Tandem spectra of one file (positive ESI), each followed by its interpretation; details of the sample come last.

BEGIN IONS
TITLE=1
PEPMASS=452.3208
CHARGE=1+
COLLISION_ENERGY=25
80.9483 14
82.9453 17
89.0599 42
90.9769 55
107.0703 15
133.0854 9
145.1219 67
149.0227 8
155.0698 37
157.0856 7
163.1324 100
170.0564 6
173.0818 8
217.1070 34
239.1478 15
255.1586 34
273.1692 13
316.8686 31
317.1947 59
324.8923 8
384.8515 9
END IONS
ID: [M+NH4]+ of C22H42O8; probably Bis[2-(2-butoxyethoxy)ethyl] hexandioate, CCCCOCCOCCOC(=O)CCCCC(=O)OCCOCCOCCCC or a near isomer. It comes off at 4.9 min.
Peak assignments: 89.0599 C4H9O2+; 107.0703 C4H11O3+; 133.0854 C6H13O3+; 145.1219 C8H17O2+; 149.0227 C8H5O3+; 155.0698 C8H11O3+; 157.0856 C8H13O3+; 163.1324 C8H19O3+; 173.0818 C8H13O4+; 217.1070 C10H17O5+
Structure candidates for C22H42O8 [M+NH4]+, most likely first: Bis[2-(2-butoxyethoxy)ethyl] hexandioate, CCCCOCCOCCOC(=O)CCCCC(=O)OCCOCCOCCCC, p=0.34; bis[2-(2-butoxyethoxy)ethyl] 2-propylpropanedioate, CCCCOCCOCCOC(=O)C(CCC)C(=O)OCCOCCOCCCC, p=0.04; bis[2-[2-(2-methylpropoxy)ethoxy]ethyl] hexanedioate, CC(C)COCCOCCOC(=O)CCCCC(=O)OCCOCCOCC(C)C, p=0.04; bis[2-(2-butoxyethoxy)ethyl] 3-methylpentanedioate, CCCCOCCOCCOC(=O)CC(C)CC(=O)OCCOCCOCCCC, p=0.03; not listed, p=0.55

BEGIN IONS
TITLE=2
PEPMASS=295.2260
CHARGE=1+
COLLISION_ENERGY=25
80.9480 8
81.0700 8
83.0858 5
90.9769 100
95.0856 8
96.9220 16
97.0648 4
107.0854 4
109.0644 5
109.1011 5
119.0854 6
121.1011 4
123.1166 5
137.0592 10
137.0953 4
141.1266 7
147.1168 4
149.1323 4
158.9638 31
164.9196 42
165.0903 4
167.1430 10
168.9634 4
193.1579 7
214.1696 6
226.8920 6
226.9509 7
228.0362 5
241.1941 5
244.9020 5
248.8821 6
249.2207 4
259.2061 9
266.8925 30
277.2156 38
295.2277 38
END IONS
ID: Best ion formula, uncertain: C18H31O3+. A better scan would help confirm this. Much of the strong signal is not assigned to this ion. It comes off at 4.9 min.

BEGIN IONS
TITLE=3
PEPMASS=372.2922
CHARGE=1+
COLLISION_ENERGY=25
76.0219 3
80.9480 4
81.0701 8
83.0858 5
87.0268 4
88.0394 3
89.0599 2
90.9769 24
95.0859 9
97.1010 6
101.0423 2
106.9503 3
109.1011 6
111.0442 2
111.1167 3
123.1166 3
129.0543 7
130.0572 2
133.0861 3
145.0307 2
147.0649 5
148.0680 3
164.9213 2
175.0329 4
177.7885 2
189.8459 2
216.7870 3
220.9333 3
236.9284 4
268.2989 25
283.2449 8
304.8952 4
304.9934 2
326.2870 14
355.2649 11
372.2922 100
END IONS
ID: Likely formula C21H41NO2S ([M+H]+, ion C21H42NO2S+). It comes off at 4.8 min.

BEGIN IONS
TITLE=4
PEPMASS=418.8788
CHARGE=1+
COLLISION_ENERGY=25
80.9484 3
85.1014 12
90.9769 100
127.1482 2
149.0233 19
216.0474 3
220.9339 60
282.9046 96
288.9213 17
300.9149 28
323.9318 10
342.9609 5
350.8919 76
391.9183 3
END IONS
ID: Likely inorganic or metal-containing ion. It comes off at 4.9 min.

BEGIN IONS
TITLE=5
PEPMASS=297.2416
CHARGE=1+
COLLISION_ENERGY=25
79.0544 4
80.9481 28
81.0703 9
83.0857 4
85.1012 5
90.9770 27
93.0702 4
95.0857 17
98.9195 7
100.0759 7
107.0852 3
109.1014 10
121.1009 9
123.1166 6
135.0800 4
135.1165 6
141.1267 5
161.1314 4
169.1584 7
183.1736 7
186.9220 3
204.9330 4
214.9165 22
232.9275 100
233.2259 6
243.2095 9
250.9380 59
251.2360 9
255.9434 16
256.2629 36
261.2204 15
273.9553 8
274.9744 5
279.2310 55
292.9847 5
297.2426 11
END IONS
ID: Best ion formula, uncertain: C18H33O3+. This ion alone may not settle the call. Much of the strong signal is not assigned to this ion. The spectrum may be mixed. It comes off at 4.8 min.

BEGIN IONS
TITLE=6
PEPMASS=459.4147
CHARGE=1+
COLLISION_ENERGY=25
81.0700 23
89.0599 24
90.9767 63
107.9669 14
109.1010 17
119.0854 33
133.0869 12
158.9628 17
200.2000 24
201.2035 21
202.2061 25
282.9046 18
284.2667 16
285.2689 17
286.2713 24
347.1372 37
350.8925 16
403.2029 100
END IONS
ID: Low-mass fragments fit 119.0854 C9H11+, 109.1010 C8H13+, 89.0599 C4H9O2+, 81.0700 C6H9+. Commonly read as 89.0599 (polyethylene glycol unit), though other structures fit. Formula: undetermined. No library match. It comes off at 4.9 min.

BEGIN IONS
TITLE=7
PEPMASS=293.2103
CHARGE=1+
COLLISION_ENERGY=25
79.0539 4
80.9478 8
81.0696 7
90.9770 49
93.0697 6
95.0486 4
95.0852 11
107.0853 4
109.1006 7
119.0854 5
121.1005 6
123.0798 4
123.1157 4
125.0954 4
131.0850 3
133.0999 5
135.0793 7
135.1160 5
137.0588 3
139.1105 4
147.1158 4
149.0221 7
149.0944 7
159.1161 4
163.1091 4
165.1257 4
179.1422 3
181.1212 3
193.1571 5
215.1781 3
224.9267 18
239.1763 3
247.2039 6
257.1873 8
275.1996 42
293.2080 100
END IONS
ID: Precursor loses H2O to 275.1996. Low-mass fragments fit 119.0854 C9H11+, 107.0853 C8H11+, 95.0852 C7H11+, 93.0697 C7H9+, 81.0696 C6H9+, 79.0539 C6H7+. Formula: undetermined. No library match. It comes off at 5.0 min.

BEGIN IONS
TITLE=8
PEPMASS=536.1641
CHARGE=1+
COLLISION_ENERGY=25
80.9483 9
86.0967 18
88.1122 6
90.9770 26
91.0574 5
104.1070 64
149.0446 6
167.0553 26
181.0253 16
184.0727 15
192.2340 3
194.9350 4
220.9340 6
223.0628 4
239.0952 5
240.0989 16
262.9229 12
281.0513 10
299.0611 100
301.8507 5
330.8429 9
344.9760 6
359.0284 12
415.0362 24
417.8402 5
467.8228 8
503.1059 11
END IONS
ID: Likely siloxane background ion. The spectrum may be mixed. It comes off at 4.8 min.

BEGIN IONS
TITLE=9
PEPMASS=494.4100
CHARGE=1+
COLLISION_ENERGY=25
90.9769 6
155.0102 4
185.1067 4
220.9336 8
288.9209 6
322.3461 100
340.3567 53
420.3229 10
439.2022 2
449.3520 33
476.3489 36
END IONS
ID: Best ion formula, uncertain: C30H54NO4+. The selected precursor is its M+2 isotope peak. The spectrum may be mixed. It comes off at 4.9 min.

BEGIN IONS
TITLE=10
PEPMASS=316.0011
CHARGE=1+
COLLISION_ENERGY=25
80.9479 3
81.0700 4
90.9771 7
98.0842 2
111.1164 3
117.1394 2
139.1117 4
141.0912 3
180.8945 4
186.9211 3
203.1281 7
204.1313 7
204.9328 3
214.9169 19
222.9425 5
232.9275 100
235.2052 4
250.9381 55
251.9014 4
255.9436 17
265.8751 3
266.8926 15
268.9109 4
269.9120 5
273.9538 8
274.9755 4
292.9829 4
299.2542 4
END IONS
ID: Likely inorganic or metal-containing ion. It comes off at 4.9 min.

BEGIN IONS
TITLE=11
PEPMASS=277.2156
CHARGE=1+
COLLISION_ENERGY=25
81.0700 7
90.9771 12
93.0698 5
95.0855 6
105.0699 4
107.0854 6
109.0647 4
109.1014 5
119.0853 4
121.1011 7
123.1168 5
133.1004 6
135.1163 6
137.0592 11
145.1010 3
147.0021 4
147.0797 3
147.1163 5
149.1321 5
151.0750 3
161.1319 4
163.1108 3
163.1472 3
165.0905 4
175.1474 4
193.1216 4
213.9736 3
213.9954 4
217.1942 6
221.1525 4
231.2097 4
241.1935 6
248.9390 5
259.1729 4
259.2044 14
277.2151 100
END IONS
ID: Composition C18H29O2+; not identified further. It comes off at 4.8 min.
Peak assignments: 81.0700 C6H9+ loss of C12H20O2; 93.0698 C7H9+ loss of C11H20O2; 95.0855 C7H11+ loss of C11H18O2; 105.0699 C8H9+ loss of C10H20O2; 107.0854 C8H11+ loss of C10H18O2; 109.0647 C7H9O+ loss of C11H20O; 109.1014 C8H13+ loss of C10H16O2; 119.0853 C9H11+ loss of C9H18O2; 121.1011 C9H13+ loss of C9H16O2; 123.1168 C9H15+ loss of C9H14O2; 133.1004 C10H13+ loss of C8H16O2; 135.1163 C10H15+ loss of C8H14O2; 137.0592 C8H9O2+ loss of C10H20; 145.1010 C11H13+ loss of C7H16O2; 147.0797 C10H11O+ loss of C8H18O; 147.1163 C11H15+ loss of C7H14O2; 149.1321 C11H17+ loss of C7H12O2; 151.0750 C9H11O2+ loss of C9H18; 161.1319 C12H17+ loss of C6H12O2; 163.1108 C11H15O+ loss of C7H14O; 163.1472 C12H19+ loss of C6H10O2; 165.0905 C10H13O2+ loss of C8H16; 175.1474 C13H19+ loss of C5H10O2; 193.1216 C12H17O2+ loss of C6H12; 217.1942 C16H25+ loss of C2H4O2; 277.2151 C18H29O2+ precursor

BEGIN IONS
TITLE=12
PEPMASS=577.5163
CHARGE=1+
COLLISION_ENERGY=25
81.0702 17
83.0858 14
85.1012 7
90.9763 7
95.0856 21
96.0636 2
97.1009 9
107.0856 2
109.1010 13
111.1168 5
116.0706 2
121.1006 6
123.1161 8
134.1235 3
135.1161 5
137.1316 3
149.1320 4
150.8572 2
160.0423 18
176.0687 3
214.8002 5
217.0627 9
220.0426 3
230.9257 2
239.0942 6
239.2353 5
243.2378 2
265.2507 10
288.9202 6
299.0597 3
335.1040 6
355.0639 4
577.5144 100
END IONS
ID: Low-mass fragments fit 149.1320 C11H17+, 116.0706 C5H10NO2+, 111.1168 C8H15+, 109.1010 C8H13+, 107.0856 C8H11+, 97.1009 C7H13+, 95.0856 C7H11+, 85.1012 C6H13+, 83.0858 C6H11+, 81.0702 C6H9+. Formula: undetermined. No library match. It comes off at 4.8 min.

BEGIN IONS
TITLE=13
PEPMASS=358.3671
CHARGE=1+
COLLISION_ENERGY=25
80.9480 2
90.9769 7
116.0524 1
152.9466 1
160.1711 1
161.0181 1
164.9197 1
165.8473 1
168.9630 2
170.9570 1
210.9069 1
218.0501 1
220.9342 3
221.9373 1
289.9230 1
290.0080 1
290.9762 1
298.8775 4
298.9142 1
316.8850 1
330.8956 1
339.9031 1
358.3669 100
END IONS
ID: Best ion formula, uncertain: C22H48NO2+. A better scan would help confirm this. The spectrum may be mixed. It comes off at 4.9 min.

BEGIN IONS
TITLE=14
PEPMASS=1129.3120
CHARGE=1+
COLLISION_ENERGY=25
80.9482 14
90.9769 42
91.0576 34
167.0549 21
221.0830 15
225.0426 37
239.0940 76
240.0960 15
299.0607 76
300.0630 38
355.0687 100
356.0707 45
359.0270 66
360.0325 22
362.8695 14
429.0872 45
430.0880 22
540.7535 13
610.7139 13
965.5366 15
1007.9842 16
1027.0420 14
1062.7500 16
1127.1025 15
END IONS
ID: Likely siloxane background ion. It comes off at 4.9 min.

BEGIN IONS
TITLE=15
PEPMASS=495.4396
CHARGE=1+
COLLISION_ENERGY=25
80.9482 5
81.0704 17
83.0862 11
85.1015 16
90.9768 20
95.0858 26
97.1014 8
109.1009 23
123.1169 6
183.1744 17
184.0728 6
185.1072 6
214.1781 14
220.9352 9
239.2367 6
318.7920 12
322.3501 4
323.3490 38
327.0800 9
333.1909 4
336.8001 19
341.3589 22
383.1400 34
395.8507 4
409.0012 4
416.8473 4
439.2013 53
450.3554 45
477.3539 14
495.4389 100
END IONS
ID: Low-mass fragments fit 123.1169 C9H15+, 109.1009 C8H13+, 97.1014 C7H13+, 95.0858 C7H11+, 85.1015 C6H13+, 81.0704 C6H9+. Formula: undetermined. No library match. It comes off at 4.8 min.

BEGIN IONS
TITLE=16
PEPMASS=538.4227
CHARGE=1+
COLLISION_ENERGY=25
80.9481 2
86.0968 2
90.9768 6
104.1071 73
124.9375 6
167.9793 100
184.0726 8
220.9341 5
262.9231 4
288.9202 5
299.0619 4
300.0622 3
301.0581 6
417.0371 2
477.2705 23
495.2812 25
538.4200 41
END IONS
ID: Likely formula C28H60NO6P ([M+H]+, ion C28H61NO6P+). The spectrum may be mixed. It comes off at 5.0 min.

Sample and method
Species: Homo sapiens
MS platform: ABI Sciex 6600 TripleTOF
Material: Cultured cells
Genotype: wild type
Strain: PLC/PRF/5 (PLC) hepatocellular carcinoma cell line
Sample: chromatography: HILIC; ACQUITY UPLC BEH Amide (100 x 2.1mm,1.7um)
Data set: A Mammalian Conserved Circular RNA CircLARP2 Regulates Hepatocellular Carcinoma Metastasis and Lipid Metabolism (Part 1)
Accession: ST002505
